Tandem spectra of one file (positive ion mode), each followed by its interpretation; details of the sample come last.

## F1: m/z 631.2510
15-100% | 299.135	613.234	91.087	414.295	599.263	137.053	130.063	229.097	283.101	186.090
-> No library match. No confident formula. Small ions: 91.087 C3H11N2O+.

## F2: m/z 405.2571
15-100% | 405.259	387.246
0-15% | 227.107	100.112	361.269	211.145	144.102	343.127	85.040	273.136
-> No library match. Tentative formulas, best first: C23H37N2O2S+ (score 0.24, explains 50%); C19H37N2O7+ (score 0.15, explains 54%). Mass differences fit H2O to 387.246, CO2 to 361.269. Small ions: 100.112 C6H14N+, 85.040 C3H5N2O+.

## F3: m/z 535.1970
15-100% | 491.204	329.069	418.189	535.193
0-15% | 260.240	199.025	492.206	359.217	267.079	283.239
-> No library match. No confident formula. Mass differences fit CO2 to 491.204.

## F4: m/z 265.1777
15-100% | 67.055 [C5H7+ loss of C9H19NaO3]	95.085 [C7H11+ loss of C7H15NaO3]	122.072 [C8H10O+•]	135.079 [C9H11O+ loss of C5H15NaO2]	219.019	114.967	109.101 [C8H13+ loss of C6H13NaO3]	69.070 [C5H9+ loss of C9H17NaO3]	57.071 [C4H9+]	161.860
-> Tentative composition C14H26NaO3+.
Chance of each structure for C14H26O3 [M+Na]+: 3-oxotetradecanoic acid, CCCCCCCCCCCC(=O)CC(=O)O (0.07); 4-keto myristic acid, CCCCCCCCCCC(=O)CCC(=O)O (0.04); something else (0.89)

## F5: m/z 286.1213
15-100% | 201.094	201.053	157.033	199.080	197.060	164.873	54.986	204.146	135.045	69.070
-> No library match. No confident formula. Small ions: 69.070 C5H9+.

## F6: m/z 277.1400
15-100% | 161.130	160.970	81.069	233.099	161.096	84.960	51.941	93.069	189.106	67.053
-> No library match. No confident formula. Small ions: 81.069 C6H9+.

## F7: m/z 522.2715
15-100% | 346.238 [C21H32NO3+ loss of C6H8O6]	522.265 [precursor]
0-15% | 141.017 [C6H5O4+]	251.092 [C13H15O5+]	347.251	328.224	86.096 [C5H12N+]	138.137	71.049 [C4H7O+]	123.044 [C7H7O2+]
-> Tentative composition C27H40NO9+.

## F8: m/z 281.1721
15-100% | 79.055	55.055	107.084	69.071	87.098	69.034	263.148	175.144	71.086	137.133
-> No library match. No confident formula. Small ions: 137.133 C10H17+, 79.055 C6H7+, 71.086 C5H11+, 69.034 C4H5O+, 55.055 C4H7+.

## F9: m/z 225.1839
15-100% | 67.054 [C5H7+ loss of C9H18O2]	95.085 [C7H11+ loss of C7H14O2]	55.054 [C4H7+ loss of C10H18O2]	105.069 [C8H9+ loss of C6H16O2]	93.051	113.940	41.039 [C3H5+ loss of C11H20O2]	81.070 [C6H9+ loss of C8H16O2]	168.858	57.070 [C4H9+ loss of C10H16O2]
-> Tentative composition C14H25O2+.

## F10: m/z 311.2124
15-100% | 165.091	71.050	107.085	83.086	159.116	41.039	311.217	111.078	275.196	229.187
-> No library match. No confident formula. Small ions: 107.085 C8H11+, 83.086 C6H11+, 71.050 C4H7O+, 41.039 C3H5+.

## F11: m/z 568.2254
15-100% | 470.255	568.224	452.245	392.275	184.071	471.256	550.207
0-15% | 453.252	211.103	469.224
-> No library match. No confident formula.

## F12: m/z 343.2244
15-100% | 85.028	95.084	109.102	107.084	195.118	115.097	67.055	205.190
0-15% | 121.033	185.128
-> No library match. No confident formula. Small ions: 115.097 C4H11N4+, 109.102 C8H13+, 85.028 C4H5O2+, 67.055 C5H7+.

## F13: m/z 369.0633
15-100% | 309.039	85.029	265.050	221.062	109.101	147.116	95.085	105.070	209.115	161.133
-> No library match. No confident formula. Small ions: 161.133 C12H17+, 109.101 C8H13+, 105.070 C8H9+, 95.085 C7H11+, 85.029 C4H5O2+.

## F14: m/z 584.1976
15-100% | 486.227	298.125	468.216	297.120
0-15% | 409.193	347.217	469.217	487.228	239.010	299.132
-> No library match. No confident formula.

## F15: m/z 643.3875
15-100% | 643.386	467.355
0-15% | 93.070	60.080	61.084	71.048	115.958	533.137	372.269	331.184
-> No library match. No confident formula. Mass differences fit C6H8O6 to 467.355. Small ions: 93.070 C7H9+, 60.080 C3H10N+.

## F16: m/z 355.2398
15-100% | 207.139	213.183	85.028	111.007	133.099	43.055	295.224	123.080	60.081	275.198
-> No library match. No confident formula. Small ions: 85.028 C4H5O2+, 60.081 C3H10N+.

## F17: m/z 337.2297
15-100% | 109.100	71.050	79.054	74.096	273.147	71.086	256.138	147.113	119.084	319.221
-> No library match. No confident formula. Small ions: 79.054 C6H7+, 74.096 C4H12N+, 71.086 C5H11+.

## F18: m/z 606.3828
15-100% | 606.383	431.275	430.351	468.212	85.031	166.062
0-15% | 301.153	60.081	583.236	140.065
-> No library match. No confident formula. Mass differences fit C6H8O6 to 430.351. Small ions: 60.081 C3H10N+.

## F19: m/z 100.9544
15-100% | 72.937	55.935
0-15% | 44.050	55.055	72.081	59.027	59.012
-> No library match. No confident formula.

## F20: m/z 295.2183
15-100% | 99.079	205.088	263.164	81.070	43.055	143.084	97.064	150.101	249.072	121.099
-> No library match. No confident formula. Small ions: 81.070 C6H9+, 43.055 C3H7+.

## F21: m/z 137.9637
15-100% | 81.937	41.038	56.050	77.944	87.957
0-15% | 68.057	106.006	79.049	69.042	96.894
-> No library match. No confident formula. Mass differences fit C2H4O2 to 77.944.

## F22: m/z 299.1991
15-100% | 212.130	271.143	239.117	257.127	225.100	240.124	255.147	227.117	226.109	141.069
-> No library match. No confident formula. Mass differences fit C3H9N to 240.124. Small ions: 141.069 C11H9+.

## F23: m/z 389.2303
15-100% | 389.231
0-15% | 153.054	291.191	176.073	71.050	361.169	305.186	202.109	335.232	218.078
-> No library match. No confident formula. Small ions: 71.050 C4H7O+.

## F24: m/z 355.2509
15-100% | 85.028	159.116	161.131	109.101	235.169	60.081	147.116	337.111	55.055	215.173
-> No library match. Tentative formulas, best first: C19H36N2O2P+ (score 0.34, explains 74%). Small ions: 147.116 C11H15+, 109.101 C8H13+, 85.028 C4H5O2+, 60.081 C3H10N+, 55.055 C4H7+.

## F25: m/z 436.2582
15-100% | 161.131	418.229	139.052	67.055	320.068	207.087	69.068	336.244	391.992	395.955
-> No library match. No confident formula. Small ions: 67.055 C5H7+.

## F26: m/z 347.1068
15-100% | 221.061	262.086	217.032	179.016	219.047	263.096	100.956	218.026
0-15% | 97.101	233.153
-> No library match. Tentative formulas, best first: C17H19N2O4S+ (score 0.62, explains 84%). The first would be C17H18N2O4S as [M+H]+. If C17H19N2O4S+: fragment formulas: 262.086 C17H12NO2+, 221.061 C15H9O2+, 219.047 C12H11O2S+, 218.026 C11H8NO2S+, 217.032 C12H9O2S+, 179.016 C9H7O2S+, 97.101 C7H13+.

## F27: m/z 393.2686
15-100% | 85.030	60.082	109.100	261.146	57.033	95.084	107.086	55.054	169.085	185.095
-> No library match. No confident formula. Small ions: 107.086 C8H11+, 60.082 C3H10N+, 57.033 C3H5O+, 55.054 C4H7+.

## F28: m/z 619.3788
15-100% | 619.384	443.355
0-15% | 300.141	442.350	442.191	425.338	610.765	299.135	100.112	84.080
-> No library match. No confident formula. Small ions: 100.112 C6H14N+, 84.080 C5H10N+.

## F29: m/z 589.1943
15-100% | 484.189 [C25H30N3O5S+ loss of C2H3NO4]	544.171 [C26H30N3O8S+ loss of CH3NO]	500.182 [C25H30N3O6S+ loss of C2H3NO3]	572.172 [C27H30N3O9S+ loss of NH3]	510.169 [C26H28N3O6S+ loss of CH5NO3]	482.175 [C25H28N3O5S+ loss of C2H5NO4]	483.202	528.186	277.069	456.189
-> Tentative composition C27H33N4O9S+.
Chance of each structure for C27H32N4O9S [M+H]+: CN(C)c1cc(C#CCNS(C)(=O)=O)c(O)c2c1CC1CC3C(N(C)C)C(=O)C(C(N)=O)=C(O)C3(O)C(=O)C1=C2O (0.37); CN(C)c1cc(C#CCNS(C)(=O)=O)c(O)c2c1CC1CC3C(N(C)C)C(=O)C(C(N)=O)C(=O)C3(O)C(=O)C1C2=O (0.04); something else (0.59)

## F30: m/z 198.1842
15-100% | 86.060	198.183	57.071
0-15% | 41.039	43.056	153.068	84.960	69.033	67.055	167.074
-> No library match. Tentative formulas, best first: C12H24NO+ (score 0.41, explains 49%). Small ions: 86.060 C4H8NO+, 67.055 C5H7+, 41.039 C3H5+.

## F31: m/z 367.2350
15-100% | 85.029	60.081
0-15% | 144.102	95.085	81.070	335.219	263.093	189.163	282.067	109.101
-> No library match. No confident formula. Small ions: 95.085 C7H11+, 85.029 C4H5O2+, 81.070 C6H9+, 60.081 C3H10N+.

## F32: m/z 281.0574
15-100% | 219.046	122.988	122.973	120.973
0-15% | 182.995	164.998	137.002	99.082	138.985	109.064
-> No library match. No confident formula.

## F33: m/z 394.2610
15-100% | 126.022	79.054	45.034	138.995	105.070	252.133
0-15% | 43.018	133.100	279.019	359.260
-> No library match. No confident formula. Small ions: 105.070 C8H9+, 79.054 C6H7+, 45.034 C2H5O+, 43.018 C2H3O+.

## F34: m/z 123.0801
15-100% | 43.018 [C2H3O+ loss of C6H8]	67.055 [C5H7+ loss of C3H4O]	123.080 [precursor]	77.038 [C6H5+ loss of C2H6O]	62.981	81.937	69.067	79.054 [C6H7+ loss of C2H4O]	81.071 [C6H9+ loss of C2H2O]	55.054 [C4H7+ loss of C4H4O]
-> Ion C8H11O+, likely [M+H]+ of C8H10O; structure open.

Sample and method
Organism or sample type: Homo sapiens
Acquired on: 6545 Q-TOF LC/MS
Title: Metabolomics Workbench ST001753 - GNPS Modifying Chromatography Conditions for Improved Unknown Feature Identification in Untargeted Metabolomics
Tags: GNPS
